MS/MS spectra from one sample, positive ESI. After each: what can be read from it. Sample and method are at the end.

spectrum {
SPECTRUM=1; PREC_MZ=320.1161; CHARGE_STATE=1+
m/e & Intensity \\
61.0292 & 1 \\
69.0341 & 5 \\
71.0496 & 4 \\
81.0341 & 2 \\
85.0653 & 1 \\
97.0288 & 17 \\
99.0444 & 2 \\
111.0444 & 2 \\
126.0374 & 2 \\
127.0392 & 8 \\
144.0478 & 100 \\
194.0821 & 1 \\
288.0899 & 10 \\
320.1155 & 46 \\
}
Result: Mass differences fit CH4O to 288.0899. Tentative formulas, best first: C13H22NO6S+ (score 0.87, explains 90%). Under C13H22NO6S+: assigned ions: 288.0899 C12H18NO5S+, 144.0478 C6H10NOS+, 127.0392 C6H7O3+, 97.0288 C5H5O2+, 69.0341 C4H5O+. Retention 0.3 min.

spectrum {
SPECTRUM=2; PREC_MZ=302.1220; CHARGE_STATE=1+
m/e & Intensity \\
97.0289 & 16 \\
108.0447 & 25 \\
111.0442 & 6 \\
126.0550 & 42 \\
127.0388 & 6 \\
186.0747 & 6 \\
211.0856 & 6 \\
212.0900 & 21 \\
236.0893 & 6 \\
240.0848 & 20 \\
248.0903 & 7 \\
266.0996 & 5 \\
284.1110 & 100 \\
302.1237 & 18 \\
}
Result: Likely formula C11H21NO7 ([M+Na]+, ion C11H21NNaO7+). A better scan would help confirm this. Confidence 0.72. Retention 0.3 min.
Possible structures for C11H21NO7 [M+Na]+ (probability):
- CC(C)C(NC(C=O)C(O)C(O)C(O)CO)C(=O)O 11%
- CC(C)C(NC1OC(CO)C(O)C(O)C1O)C(=O)O 6%
- other 83%
Annotated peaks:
- 97.0289: C5H5O2+
- 108.0447: C6H6NO+
- 111.0442: C6H7O2+
- 126.0550: C6H8NO2+
- 127.0388: C6H7O3+
- 186.0747: C6H13NNaO4+
- 212.0900: C8H15NNaO4+ (C3H6O3 lost)
- 240.0848: C9H15NNaO5+ (C2H6O2 lost)
- 284.1110: C11H19NNaO6+ (H2O lost)
- 302.1237: precursor

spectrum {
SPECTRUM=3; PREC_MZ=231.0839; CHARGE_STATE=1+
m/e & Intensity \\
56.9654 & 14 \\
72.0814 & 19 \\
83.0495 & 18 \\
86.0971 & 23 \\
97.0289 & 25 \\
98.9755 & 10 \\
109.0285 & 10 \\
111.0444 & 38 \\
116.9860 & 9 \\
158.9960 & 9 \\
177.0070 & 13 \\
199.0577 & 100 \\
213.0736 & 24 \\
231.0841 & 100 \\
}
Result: Mass differences fit H2O to 213.0736, CH4O to 199.0577. Retention 0.3 min.

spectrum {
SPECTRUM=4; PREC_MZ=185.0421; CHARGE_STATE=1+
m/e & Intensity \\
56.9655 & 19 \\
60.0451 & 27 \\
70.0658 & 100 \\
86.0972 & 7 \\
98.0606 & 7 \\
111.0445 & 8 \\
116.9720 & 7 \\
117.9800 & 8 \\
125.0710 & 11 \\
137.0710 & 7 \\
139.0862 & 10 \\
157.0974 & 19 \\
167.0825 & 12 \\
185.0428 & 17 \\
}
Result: Not annotated. Retention 0.3 min.

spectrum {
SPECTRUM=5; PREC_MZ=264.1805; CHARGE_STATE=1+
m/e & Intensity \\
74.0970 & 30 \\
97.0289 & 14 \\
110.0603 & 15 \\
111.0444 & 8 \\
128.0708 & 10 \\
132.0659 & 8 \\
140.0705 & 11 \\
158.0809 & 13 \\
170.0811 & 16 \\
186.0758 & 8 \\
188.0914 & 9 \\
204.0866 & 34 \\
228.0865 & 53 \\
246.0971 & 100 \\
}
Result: Best ion formula, uncertain: C12H26NO5+. A better scan would help confirm this. Much of the strong signal is not assigned to this ion. Retention 0.3 min.

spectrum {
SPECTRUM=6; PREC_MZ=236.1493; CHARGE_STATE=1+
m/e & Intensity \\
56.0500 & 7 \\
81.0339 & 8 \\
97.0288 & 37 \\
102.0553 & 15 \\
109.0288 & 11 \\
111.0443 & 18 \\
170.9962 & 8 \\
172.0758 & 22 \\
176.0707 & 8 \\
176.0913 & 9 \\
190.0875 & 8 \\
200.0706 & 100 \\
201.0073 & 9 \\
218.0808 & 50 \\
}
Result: Low-mass fragments fit 102.0553 C4H8NO2+, 56.0500 C3H6N+. Retention 0.3 min.

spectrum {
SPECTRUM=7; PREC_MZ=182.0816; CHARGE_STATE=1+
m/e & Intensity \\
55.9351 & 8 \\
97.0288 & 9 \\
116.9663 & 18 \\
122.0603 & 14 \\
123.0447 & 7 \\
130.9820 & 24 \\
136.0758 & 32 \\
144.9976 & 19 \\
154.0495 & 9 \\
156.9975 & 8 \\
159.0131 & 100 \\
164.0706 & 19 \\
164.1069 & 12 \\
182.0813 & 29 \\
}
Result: Likely formula C9H11NO3 ([M+H]+, ion C9H12NO3+). Much of the strong signal is not assigned to this ion. Retention 0.3 min.

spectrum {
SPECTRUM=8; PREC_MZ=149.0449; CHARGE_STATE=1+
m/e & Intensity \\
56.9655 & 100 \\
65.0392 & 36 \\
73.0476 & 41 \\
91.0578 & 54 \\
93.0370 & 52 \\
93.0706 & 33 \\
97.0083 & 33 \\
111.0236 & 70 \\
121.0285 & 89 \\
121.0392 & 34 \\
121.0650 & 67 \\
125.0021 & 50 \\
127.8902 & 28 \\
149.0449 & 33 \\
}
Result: Unknown. Retention 0.3 min.

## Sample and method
The study covers: Botrytis cinerea, Bacillus subtilis
Acquired on: Q Exactive HF
Sample: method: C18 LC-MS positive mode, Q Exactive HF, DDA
Dataset: Botrytis-Bacillus - Interaction
Keywords: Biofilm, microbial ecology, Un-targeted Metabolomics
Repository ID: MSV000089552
